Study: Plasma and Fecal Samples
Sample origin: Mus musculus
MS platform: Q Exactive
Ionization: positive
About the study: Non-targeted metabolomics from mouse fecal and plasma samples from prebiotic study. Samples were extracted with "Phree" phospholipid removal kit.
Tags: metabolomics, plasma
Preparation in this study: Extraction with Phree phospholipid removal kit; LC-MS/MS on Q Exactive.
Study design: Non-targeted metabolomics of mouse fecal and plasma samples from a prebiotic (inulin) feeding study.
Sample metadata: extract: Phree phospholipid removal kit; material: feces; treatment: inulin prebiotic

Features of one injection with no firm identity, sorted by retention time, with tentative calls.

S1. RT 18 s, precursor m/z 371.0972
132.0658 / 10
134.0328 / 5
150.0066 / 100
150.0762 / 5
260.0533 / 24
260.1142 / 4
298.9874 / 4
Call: Low-mass fragments fit 132.0658 C5H10NO3+. Ranked ion formulas (unconfirmed): C13H21N2NaO7P+ (score 0.31, explains 76%).

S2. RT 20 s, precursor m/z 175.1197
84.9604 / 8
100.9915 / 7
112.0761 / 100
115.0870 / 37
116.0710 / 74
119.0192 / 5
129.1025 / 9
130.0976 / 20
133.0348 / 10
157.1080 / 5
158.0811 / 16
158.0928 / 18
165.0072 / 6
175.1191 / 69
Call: Ion formula C6H15N4O2+; adduct and structure open. Class: Carboxylic acids and derivatives. May be an in-source fragment. (p = 1.00).
Peak formulas, by exact mass: m/z 115.0870 C5H11N2O+ (loss of CH4N2O); m/z 116.0710 C5H10NO2+ (loss of CH5N3); m/z 130.0976 C5H12N3O+ (loss of CH3NO); m/z 157.1080 C6H13N4O+ (loss of H2O); m/z 158.0928 C6H12N3O2+ (loss of NH3); m/z 175.1191 C6H15N4O2+ (precursor)

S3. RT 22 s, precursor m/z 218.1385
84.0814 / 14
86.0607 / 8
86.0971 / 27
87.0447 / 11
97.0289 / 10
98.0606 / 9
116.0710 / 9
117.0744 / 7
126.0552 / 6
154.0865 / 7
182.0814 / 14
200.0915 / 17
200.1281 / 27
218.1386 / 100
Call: Best ion formula, uncertain: C10H20NO4+. (p = 0.83).
Ranked candidates for C10H21NO5 [M+H-H2O]+: 2-(butylamino)-3,4,5,6-tetrahydroxyhexanal, CCCCNC(C=O)C(O)C(O)C(O)CO, p=0.39; CC(C)CC(NCC(O)C(O)CO)C(=O)O, p=0.04; CC(C)CNC(C=O)C(O)C(O)C(O)CO (in silico), p=0.03; none of these, p=0.54
Peak formulas, by exact mass: m/z 84.0814 C5H10N+; m/z 86.0607 C4H8NO+; m/z 86.0971 C5H12N+; m/z 87.0447 C4H7O2+; m/z 97.0289 C5H5O2+; m/z 98.0606 C5H8NO+; m/z 116.0710 C5H10NO2+; m/z 154.0865 C8H12NO2+ (loss of C2H8O2); m/z 200.1281 C10H18NO3+ (loss of H2O); m/z 218.1386 C10H20NO4+ (precursor)

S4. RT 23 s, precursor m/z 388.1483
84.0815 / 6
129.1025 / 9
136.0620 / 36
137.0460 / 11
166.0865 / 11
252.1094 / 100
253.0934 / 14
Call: Low-mass fragments fit 137.0460 C5H5N4O+, 136.0620 C5H6N5+, 129.1025 C6H13N2O+, 84.0815 C5H10N+. Commonly read as 136.0620 (protonated adenine), though other structures fit.

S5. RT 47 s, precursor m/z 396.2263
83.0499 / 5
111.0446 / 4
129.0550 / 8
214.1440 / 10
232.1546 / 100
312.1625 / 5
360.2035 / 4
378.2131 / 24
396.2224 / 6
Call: Low-mass fragments fit 129.0550 C6H9O3+, 83.0499 C5H7O+. Ranked ion formulas (unconfirmed): C21H31N3NaO3+ (score 0.10, explains 81%).

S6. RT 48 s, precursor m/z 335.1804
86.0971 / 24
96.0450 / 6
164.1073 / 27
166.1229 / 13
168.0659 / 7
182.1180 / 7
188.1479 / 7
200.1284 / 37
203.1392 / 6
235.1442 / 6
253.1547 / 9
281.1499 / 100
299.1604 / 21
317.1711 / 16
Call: Ion C14H27N2O7+, likely [M+H]+ of C14H26N2O7; structure open. A better scan would help confirm this. (p = 0.88).
Peak formulas, by exact mass: m/z 86.0971 C5H12N+; m/z 96.0450 C5H6NO+; m/z 164.1073 C10H14NO+; m/z 166.1229 C10H16NO+; m/z 168.0659 C8H10NO3+; m/z 182.1180 C10H16NO2+; m/z 200.1284 C10H18NO3+; m/z 203.1392 C9H19N2O3+; m/z 235.1442 C13H19N2O2+; m/z 253.1547 C13H21N2O3+ (loss of CH6O4); m/z 281.1499 C14H21N2O4+ (loss of 3 H2O); m/z 299.1604 C14H23N2O5+ (loss of 2 H2O); m/z 317.1711 C14H25N2O6+ (loss of H2O)

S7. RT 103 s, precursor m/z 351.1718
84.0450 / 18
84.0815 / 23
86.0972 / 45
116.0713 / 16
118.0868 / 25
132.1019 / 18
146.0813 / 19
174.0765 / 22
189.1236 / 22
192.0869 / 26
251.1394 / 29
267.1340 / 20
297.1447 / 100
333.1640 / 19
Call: Low-mass fragments fit 146.0813 C6H12NO3+, 118.0868 C5H12NO2+, 116.0713 C5H10NO2+, 86.0972 C5H12N+, 84.0815 C5H10N+, 84.0450 C4H6NO+. Commonly read as 86.0972 (leucine or isoleucine immonium), 84.0815 (lysine or pipecolate immonium), 84.0450 (glutamate or glutamine fragment), though other structures fit.

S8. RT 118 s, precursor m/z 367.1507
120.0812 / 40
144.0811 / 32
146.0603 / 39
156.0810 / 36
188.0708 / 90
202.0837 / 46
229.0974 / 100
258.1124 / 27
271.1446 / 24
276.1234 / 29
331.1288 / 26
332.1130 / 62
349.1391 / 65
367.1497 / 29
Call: [M+H]+ of C17H22N2O7; probably 1-beta-D-Glucopyranosyl-L-tryptophan, NC(Cc1cn(C2OC(CO)C(O)C(O)C2O)c2ccccc12)C(=O)O or a near isomer. (p = 0.83).
Ranked candidates for C17H22N2O7 [M+H]+: Tryptophan 2-C-mannoside, NC(Cc1c(C2OC(CO)C(O)C(O)C2O)[nH]c2ccccc12)C(=O)O, p=0.30; 1-beta-D-Glucopyranosyl-L-tryptophan, NC(Cc1cn(C2OC(CO)C(O)C(O)C2O)c2ccccc12)C(=O)O, p=0.22; O=C(O)C1Cc2c([nH]c3ccccc23)C(C(O)C(O)C(O)C(O)CO)N1, p=0.03; none of these, p=0.45
Peak formulas, by exact mass: m/z 120.0812 C8H10N+; m/z 144.0811 C10H10N+; m/z 146.0603 C9H8NO+; m/z 156.0810 C11H10N+; m/z 188.0708 C11H10NO2+; m/z 229.0974 C13H13N2O2+; m/z 258.1124 C15H16NO3+; m/z 271.1446 C16H19N2O2+ (loss of CH4O5); m/z 276.1234 C15H18NO4+ (loss of C2H5NO3); m/z 331.1288 C17H19N2O5+ (loss of 2 H2O); m/z 332.1130 C17H18NO6+ (loss of H2O + NH3); m/z 349.1391 C17H21N2O6+ (loss of H2O); m/z 367.1497 C17H23N2O7+ (precursor)
